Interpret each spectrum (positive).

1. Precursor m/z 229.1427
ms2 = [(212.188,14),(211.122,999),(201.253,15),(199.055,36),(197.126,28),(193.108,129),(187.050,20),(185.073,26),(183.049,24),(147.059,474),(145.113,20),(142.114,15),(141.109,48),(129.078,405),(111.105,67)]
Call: Tentative composition C12H21O4+. A better scan would help confirm this. Much of the strong signal is not assigned to this ion. Elutes at 493 s.

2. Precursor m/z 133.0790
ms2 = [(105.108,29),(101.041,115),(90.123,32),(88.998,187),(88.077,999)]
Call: Tentative composition C5H13N2S+. A better scan would help confirm this. Much of the strong signal is not assigned to this ion. Elutes at 578 s.

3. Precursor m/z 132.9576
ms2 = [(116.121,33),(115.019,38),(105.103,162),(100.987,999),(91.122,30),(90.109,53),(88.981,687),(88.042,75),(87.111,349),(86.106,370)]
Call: Likely inorganic or metal-containing ion. A better scan would help confirm this. Confidence 0.77. Elutes at 549 s.

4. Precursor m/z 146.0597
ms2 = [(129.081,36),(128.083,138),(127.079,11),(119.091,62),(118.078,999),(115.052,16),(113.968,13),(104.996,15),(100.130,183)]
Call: Tentative composition C9H8NO+. A better scan would help confirm this. Much of the strong signal is not assigned to this ion. Elutes at 542 s.

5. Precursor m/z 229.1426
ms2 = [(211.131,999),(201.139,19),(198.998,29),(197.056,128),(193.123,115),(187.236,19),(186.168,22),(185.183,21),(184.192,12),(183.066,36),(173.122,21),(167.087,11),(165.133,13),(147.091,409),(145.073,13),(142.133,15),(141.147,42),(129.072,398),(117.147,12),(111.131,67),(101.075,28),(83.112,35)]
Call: Tentative composition C12H21O4+. A better scan would help confirm this. Confidence 0.84. Elutes at 549 s.
Peaks:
- 211.131 C12H19O3+ (loss of H2O)
- 193.123 C12H17O2+ (loss of 2 H2O)

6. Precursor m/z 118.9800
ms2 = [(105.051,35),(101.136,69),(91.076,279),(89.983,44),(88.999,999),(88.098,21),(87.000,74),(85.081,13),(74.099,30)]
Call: Likely inorganic or metal-containing ion. A better scan would help confirm this. Confidence 0.78. Elutes at 595 s.

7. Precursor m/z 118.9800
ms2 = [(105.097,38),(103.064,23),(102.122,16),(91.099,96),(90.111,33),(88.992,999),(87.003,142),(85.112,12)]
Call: Likely inorganic or metal-containing ion. A better scan would help confirm this. Confidence 0.78. Elutes at 555 s.

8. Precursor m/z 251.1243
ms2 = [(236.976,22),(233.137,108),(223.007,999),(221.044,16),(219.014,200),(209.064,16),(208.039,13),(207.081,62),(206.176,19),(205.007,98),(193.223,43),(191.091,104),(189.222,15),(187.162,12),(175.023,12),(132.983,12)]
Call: Composition C12H20NaO4+; not identified further. Another ion of the same compound would help confirm this. Much of the strong signal is not assigned to this ion. Elutes at 549 s.

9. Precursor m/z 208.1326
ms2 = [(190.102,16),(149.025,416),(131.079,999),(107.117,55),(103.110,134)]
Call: Tentative composition C12H18NO2+. A better scan would help confirm this. Much of the strong signal is not assigned to this ion. Elutes at 504 s.

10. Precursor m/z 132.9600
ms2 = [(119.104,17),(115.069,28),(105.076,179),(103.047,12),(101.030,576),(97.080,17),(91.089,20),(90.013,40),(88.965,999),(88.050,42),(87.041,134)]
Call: Likely inorganic or metal-containing ion. A better scan would help confirm this. Confidence 0.78. Elutes at 573 s.

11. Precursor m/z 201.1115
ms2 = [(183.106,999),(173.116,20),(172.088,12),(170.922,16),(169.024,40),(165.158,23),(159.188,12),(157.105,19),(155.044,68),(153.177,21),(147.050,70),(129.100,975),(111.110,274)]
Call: Tentative composition C10H17O4+. A better scan would help confirm this. Much of the strong signal is not assigned to this ion. Elutes at 464 s.

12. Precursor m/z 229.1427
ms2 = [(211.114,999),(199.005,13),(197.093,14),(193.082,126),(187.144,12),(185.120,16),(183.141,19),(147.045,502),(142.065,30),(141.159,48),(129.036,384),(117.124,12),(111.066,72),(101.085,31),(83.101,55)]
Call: Tentative composition C12H21O4+. A better scan would help confirm this. Much of the strong signal is not assigned to this ion. Elutes at 464 s.

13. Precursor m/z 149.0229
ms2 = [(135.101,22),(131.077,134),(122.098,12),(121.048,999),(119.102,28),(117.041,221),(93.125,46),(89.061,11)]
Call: Tentative composition C8H5O3+. A better scan would help confirm this. Much of the strong signal is not assigned to this ion. Elutes at 469 s.

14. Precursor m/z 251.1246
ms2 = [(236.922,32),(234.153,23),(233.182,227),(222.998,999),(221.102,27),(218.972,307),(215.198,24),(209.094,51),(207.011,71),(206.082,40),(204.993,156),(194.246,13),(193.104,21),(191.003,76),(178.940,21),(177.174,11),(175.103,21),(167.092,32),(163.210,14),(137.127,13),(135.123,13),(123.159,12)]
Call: Composition C12H20NaO4+; not identified further. Another ion of the same compound would help confirm this. Much of the strong signal is not assigned to this ion. Elutes at 521 s.

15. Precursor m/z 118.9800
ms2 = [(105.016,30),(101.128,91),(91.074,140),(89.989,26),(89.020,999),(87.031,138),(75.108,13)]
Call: Likely inorganic or metal-containing ion. A better scan would help confirm this. Confidence 0.78. Elutes at 520 s.

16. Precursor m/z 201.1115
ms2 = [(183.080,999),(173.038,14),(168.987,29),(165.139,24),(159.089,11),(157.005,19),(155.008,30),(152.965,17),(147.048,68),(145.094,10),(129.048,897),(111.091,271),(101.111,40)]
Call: Tentative composition C10H17O4+. A better scan would help confirm this. Much of the strong signal is not assigned to this ion. Elutes at 432 s.

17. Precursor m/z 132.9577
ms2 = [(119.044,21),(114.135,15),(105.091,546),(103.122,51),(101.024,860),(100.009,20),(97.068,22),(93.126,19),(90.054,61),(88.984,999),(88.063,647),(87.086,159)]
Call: Likely inorganic or metal-containing ion. A better scan would help confirm this. Confidence 0.74. Elutes at 601 s.

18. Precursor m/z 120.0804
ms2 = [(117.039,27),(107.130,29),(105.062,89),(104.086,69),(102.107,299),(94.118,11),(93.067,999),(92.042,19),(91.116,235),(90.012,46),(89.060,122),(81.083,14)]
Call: Tentative composition C8H10N+. A better scan would help confirm this. Much of the strong signal is not assigned to this ion. Elutes at 505 s.

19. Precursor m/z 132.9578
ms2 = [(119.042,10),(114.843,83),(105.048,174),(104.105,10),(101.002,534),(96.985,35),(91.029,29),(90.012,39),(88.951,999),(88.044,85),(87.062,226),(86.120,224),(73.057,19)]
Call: Likely inorganic or metal-containing ion. A better scan would help confirm this. Confidence 0.68. Elutes at 502 s.

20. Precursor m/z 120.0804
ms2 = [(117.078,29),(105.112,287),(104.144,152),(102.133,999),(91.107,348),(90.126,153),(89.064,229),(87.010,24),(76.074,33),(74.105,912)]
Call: Tentative composition C8H10N+. A better scan would help confirm this. Much of the strong signal is not assigned to this ion. Elutes at 470 s.

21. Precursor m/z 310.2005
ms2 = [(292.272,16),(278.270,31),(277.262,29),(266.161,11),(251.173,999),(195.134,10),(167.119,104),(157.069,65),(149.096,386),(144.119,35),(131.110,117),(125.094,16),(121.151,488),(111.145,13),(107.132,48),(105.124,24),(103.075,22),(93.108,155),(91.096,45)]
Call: Tentative composition C15H29NNaO4+. Another ion of the same compound would help confirm this. Much of the strong signal is not assigned to this ion. Elutes at 620 s.

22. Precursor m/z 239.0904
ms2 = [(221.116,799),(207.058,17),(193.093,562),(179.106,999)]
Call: Tentative composition C12H15O5+. A better scan would help confirm this. Much of the strong signal is not assigned to this ion. Elutes at 612 s.

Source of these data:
Organism or sample type: Homo sapiens
Mass spectrometer: LTQ Orbitrap Velos (Thermo Scientific)
Material: maternal plasma
Project: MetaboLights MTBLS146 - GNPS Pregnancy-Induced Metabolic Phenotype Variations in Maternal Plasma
